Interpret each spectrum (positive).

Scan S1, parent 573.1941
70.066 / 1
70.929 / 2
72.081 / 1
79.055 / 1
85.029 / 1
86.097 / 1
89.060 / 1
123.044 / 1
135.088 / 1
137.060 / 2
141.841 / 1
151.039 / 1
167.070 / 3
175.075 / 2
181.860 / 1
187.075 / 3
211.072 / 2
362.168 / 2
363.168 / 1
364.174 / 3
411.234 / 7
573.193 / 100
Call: Low-mass fragments fit 89.060 C4H9O2+, 86.097 C5H12N+, 85.029 C4H5O2+, 79.055 C6H7+, 72.081 C4H10N+, 70.066 C4H8N+. Collision energy 27.5.

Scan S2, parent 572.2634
58.996 / 15 (C2H3S+)
67.055 / 8 (C5H7+)
69.071 / 6 (C5H9+)
76.022 / 67 (C2H6NS+)
79.055 / 6 (C6H7+)
81.070 / 7 (C6H9+)
84.045 / 15 (C4H6NO+)
91.055 / 7 (C7H7+)
93.070 / 7 (C7H9+)
95.086 / 6 (C7H11+)
105.070 / 7 (C8H9+)
107.086 / 5 (C8H11+)
116.017 / 21 (C4H6NOS+)
119.086 / 5 (C9H11+)
130.050 / 5 (C5H8NO3+)
131.085 / 6 (C10H11+)
133.101 / 6 (C10H13+)
142.032 / 6 (C6H8NOS+)
144.011 / 12 (C5H6NO2S+)
145.101 / 8 (C11H13+)
149.096 / 5 (C10H13O+)
151.112 / 4 (C10H15O+)
162.022 / 40 (C5H8NO3S+)
163.112 / 7 (C11H15O+)
179.048 / 100 (C5H11N2O3S+)
219.174 / 6 (C15H23O+)
233.059 / 13
247.169 / 11 (C16H23O2+)
263.164 / 6 (C16H23O3+)
265.180 / 32 (C16H25O3+)
308.091 / 23
340.193 / 10 (C18H30NO3S+)
425.210 / 6 (C21H33N2O5S+)
Call: Ion C26H42N3O9S+, likely [M+H]+ of C26H41N3O9S; structure open. Class: Carboxylic acids and derivatives. Collision energy 27.5.

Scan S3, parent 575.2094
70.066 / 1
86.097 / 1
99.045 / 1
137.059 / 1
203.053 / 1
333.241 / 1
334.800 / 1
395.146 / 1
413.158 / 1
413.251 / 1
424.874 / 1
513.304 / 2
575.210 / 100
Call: Precursor loses C6H10O5 to 413.158, C6H12O6 to 395.146. Low-mass fragments fit 99.045 C5H7O2+, 86.097 C5H12N+, 70.066 C4H8N+. Collision energy 27.5.

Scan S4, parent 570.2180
61.029 / 6 (C2H5O2+)
69.034 / 12 (C4H5O+)
81.034 / 5 (C5H5O+)
85.029 / 68 (C4H5O2+)
91.055 / 100 (C7H7+)
97.029 / 20 (C5H5O2+)
107.049 / 15 (C7H7O+)
109.029 / 5 (C6H5O2+)
127.039 / 14 (C6H7O3+)
145.049 / 27 (C6H9O4+)
163.060 / 7 (C6H11O5+)
Call: Tentatively O=C(OCc1ccccc1)c1ccccc1OC1OC(COC2OC(CO)C(O)C(O)C2O)C(O)C(O)C1O or a related isomer (C26H32O13, [M+NH4]+). Collision energy 27.5.
Chance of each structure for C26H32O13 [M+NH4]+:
  0.18 O=C(OCc1ccccc1)c1ccccc1OC1OC(COC2OC(CO)C(O)C(O)C2O)C(O)C(O)C1O
  0.82 something else

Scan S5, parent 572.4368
57.071 / 26 (C4H9+)
71.086 / 23 (C5H11+)
73.066 / 8 (C4H9O+)
85.102 / 24 (C6H13+)
87.045 / 6 (C4H7O2+)
89.060 / 100 (C4H9O2+)
117.091 / 7 (C6H13O2+)
133.086 / 50 (C6H13O3+)
141.164 / 6 (C10H21+)
177.112 / 17 (C8H17O4+)
185.190 / 6 (C12H25O+)
229.216 / 9 (C14H29O2+)
273.242 / 5 (C16H33O3+)
555.408 / 4
Call: Tentatively CCCCCCCCCCOCCOCCOCCOCCOCCOCCOCCOCCOCCO or a related isomer (C28H58O10, [M+NH4]+). Class: Organooxygen compounds. Collision energy 27.5.
Chance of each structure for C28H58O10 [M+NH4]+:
  0.54 CCCCCCCCCCOCCOCCOCCOCCOCCOCCOCCOCCOCCO
  0.04 CC(C)CCCCCCCOCCOCCOCCOCCOCCOCCOCCOCCOCCO
  0.42 something else

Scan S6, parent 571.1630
55.019 / 1 (C3H3O+)
69.034 / 2 (C4H5O+)
71.050 / 2 (C4H7O+)
81.034 / 1 (C5H5O+)
85.029 / 2 (C4H5O2+)
87.045 / 1 (C4H7O2+)
97.029 / 3 (C5H5O2+)
99.044 / 11 (C5H7O2+)
109.029 / 1 (C6H5O2+)
115.039 / 15 (C5H7O3+)
116.043 / 4
117.055 / 1 (C5H9O3+)
127.039 / 2 (C6H7O3+)
133.050 / 2 (C5H9O4+)
145.050 / 1 (C6H9O4+)
243.086 / 1 (C11H15O6+)
259.083 / 1 (C11H15O7+)
260.085 / 1
261.097 / 1 (C11H17O7+)
277.093 / 1 (C11H17O8+)
278.096 / 1
317.084 / 3 (C11H18NaO9+)
409.108 / 2
445.132 / 1
461.126 / 3 (C17H26NaO13+)
571.163 / 100 (precursor)
Call: Tentative composition C23H32NaO15+. Collision energy 27.5.

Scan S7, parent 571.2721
277.178 / 1 (C15H26NaO3+)
317.084 / 1 (C11H18NaO9+)
335.094 / 1
439.231 / 2 (C21H36NaO8+)
487.214 / 1 (C21H36NaO11+)
571.272 / 100 (precursor)
Call: Ion C26H44NaO12+, likely [M+Na]+ of C26H44O12; structure open. Collision energy 27.5.

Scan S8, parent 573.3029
57.034 / 5 (C3H5O+)
57.071 / 31 (C4H9+)
67.055 / 10 (C5H7+)
69.071 / 6 (C5H9+)
71.086 / 19 (C5H11+)
81.034 / 5 (C5H5O+)
81.071 / 12 (C6H9+)
83.086 / 7 (C6H11+)
85.102 / 9 (C6H13+)
88.076 / 5
95.086 / 15 (C7H11+)
98.984 / 32 (H4O4P+)
109.101 / 9 (C8H13+)
155.010 / 25 (C3H8O5P+)
205.050 / 4 (C11H9O4+)
239.236 / 5
256.263 / 32
313.273 / 100 (C19H37O3+)
314.277 / 5
393.239 / 4 (C19H38O6P+)
Call: Probably LPI 16:0, C25H49O12P, as [M+H]+. Collision energy 27.5.

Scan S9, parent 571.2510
86.881 / 1
269.297 / 1
271.059 / 1 (C13H12NaO5+)
329.267 / 1
333.079 / 2 (C11H18NaO10+)
335.095 / 2 (C11H20NaO10+)
341.215 / 1
349.053 / 2 (C14H14NaO9+)
351.068 / 2 (C14H16NaO9+)
377.903 / 1
451.206 / 1
571.251 / 100 (precursor)
Call: Tentative composition C29H40NaO10+. Collision energy 27.5.

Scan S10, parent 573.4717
55.055 / 52 (C4H7+)
57.071 / 25 (C4H9+)
67.055 / 52 (C5H7+)
69.071 / 88 (C5H9+)
71.086 / 14 (C5H11+)
79.055 / 25 (C6H7+)
81.070 / 80 (C6H9+)
83.086 / 71 (C6H11+)
87.045 / 28 (C4H7O2+)
91.055 / 21 (C7H7+)
93.070 / 43 (C7H9+)
95.086 / 100 (C7H11+)
97.065 / 13 (C6H9O+)
97.102 / 63 (C7H13+)
105.070 / 29 (C8H9+)
107.086 / 20 (C8H11+)
109.101 / 35 (C8H13+)
111.117 / 27 (C8H15+)
119.086 / 29 (C9H11+)
121.101 / 50 (C9H13+)
123.117 / 18 (C9H15+)
133.101 / 31 (C10H13+)
135.117 / 41 (C10H15+)
137.132 / 13 (C10H17+)
147.117 / 21 (C11H15+)
151.148 / 12 (C11H19+)
153.127 / 11 (C10H17O+)
161.132 / 17 (C12H17+)
165.127 / 11 (C11H17O+)
179.143 / 11 (C12H19O+)
217.195 / 70 (C16H25+)
235.205 / 87 (C16H27O+)
253.216 / 87 (C16H29O2+)
271.226 / 23 (C16H31O3+)
285.242 / 51 (C17H33O3+)
300.289 / 16
Call: Tentative composition C33H65O7+. Collision energy 27.5.

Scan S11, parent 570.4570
57.071 / 52 (C4H9+)
67.055 / 5 (C5H7+)
69.071 / 9 (C5H9+)
71.086 / 49 (C5H11+)
73.065 / 6 (C4H9O+)
79.055 / 5 (C6H7+)
81.070 / 5 (C6H9+)
85.102 / 29 (C6H13+)
89.060 / 100 (C4H9O2+)
91.055 / 6 (C7H7+)
93.070 / 6 (C7H9+)
99.117 / 5 (C7H15+)
113.133 / 6 (C8H17+)
117.091 / 4 (C6H13O2+)
133.086 / 62 (C6H13O3+)
177.112 / 25 (C8H17O4+)
221.138 / 6 (C10H21O5+)
271.262 / 4 (C17H35O2+)
283.176 / 4 (C12H27O7+)
315.288 / 4
371.226 / 13 (C16H35O9+)
553.428 / 7
Call: Tentatively CCCCCCCCCCCCCOCCOCCOCCOCCOCCOCCOCCOCCO or a related isomer (C29H60O9, [M+NH4]+). Class: Organooxygen compounds. Collision energy 27.5.
Chance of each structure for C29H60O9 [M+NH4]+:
  0.41 CCCCCCCCCCCCCOCCOCCOCCOCCOCCOCCOCCOCCO
  0.10 CC(C)CCCCCCCCCCOCCOCCOCCOCCOCCOCCOCCOCCO
  0.49 something else

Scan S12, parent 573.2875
203.053 / 2 (C6H12NaO6+)
275.073 / 2 (C9H16NaO8+)
335.094 / 32 (C11H20NaO10+)
441.246 / 2 (C21H38NaO8+)
573.287 / 100 (precursor)
Call: Ion C26H46NaO12+, likely [M+Na]+ of C26H46O12; structure open. Class: Prenol lipids. Collision energy 27.5.

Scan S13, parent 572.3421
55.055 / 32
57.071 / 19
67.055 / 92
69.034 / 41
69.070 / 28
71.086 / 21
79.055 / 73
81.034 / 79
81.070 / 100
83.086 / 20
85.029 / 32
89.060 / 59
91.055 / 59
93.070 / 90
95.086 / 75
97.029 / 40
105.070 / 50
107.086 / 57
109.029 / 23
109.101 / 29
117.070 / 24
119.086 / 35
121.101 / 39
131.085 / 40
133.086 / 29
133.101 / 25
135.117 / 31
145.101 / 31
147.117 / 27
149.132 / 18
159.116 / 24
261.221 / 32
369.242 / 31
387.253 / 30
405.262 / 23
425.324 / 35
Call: Formula candidates: C29H50NO10+, score 0.77. If C29H50NO10+: fragments: 405.262 C24H37O5+, 261.221 C18H29O+, 159.116 C12H15+, 149.132 C11H17+, 147.117 C11H15+, 145.101 C11H13+, 135.117 C10H15+, 133.101 C10H13+, 133.086 C6H13O3+, 131.085 C10H11+, 121.101 C9H13+, 119.086 C9H11+, 117.070 C9H9+, 109.101 C8H13+, 109.029 C6H5O2+, 107.086 C8H11+, 105.070 C8H9+, 97.029 C5H5O2+, 95.086 C7H11+, 93.070 C7H9+, 91.055 C7H7+, 89.060 C4H9O2+, 85.029 C4H5O2+, 83.086 C6H11+, 81.070 C6H9+, 81.034 C5H5O+, 79.055 C6H7+, 71.086 C5H11+, 69.070 C5H9+, 69.034 C4H5O+, 67.055 C5H7+, 57.071 C4H9+, 55.055 C4H7+. Collision energy 27.5.

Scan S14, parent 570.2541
85.029 / 11 (C4H5O2+)
91.055 / 7 (C7H7+)
105.070 / 5 (C8H9+)
107.049 / 8 (C7H7O+)
115.039 / 6 (C5H7O3+)
121.065 / 7 (C8H9O+)
129.070 / 11 (C10H9+)
131.049 / 4 (C9H7O+)
131.086 / 4 (C10H11+)
137.060 / 8 (C8H9O2+)
151.076 / 6 (C9H11O2+)
153.055 / 5 (C8H9O3+)
157.065 / 9 (C11H9O+)
161.059 / 10 (C10H9O2+)
161.097 / 4 (C11H13O+)
163.075 / 9 (C10H11O2+)
167.070 / 35 (C9H11O3+)
174.067 / 6
175.075 / 7 (C11H11O2+)
177.091 / 5 (C11H13O2+)
181.086 / 37 (C10H13O3+)
189.091 / 38 (C12H13O2+)
197.096 / 4 (C14H13O+)
207.102 / 4 (C12H15O3+)
219.101 / 36 (C13H15O3+)
225.091 / 8 (C15H13O2+)
253.086 / 5 (C16H13O3+)
257.117 / 7 (C16H17O3+)
283.133 / 5 (C18H19O3+)
285.111 / 11 (C17H17O4+)
315.122 / 8 (C18H19O5+)
317.138 / 12 (C18H21O5+)
343.154 / 22 (C20H23O5+)
361.164 / 100 (C20H25O6+)
Call: Tentatively COc1cc(C2Oc3c(OC)cc(CCCO)cc3C2COC2OC(CO)C(O)C(O)C2O)cc(OC)c1O or a related isomer (C27H36O12, [M+NH4]+). Class: 2-arylbenzofuran flavonoids. Collision energy 27.5.

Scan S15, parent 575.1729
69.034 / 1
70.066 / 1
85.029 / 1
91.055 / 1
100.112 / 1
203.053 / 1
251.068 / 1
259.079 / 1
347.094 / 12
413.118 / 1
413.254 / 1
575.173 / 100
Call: Precursor loses C12H20O10 to 251.068. Low-mass fragments fit 100.112 C6H14N+, 91.055 C7H7+, 85.029 C4H5O2+, 70.066 C4H8N+, 69.034 C4H5O+. Collision energy 27.5.

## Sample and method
Study organism: Clematis chinensis
Acquired on: Q Exactive
Title: Reference metabolome of Clematis chinensis, several tissues, redundant spectra removed
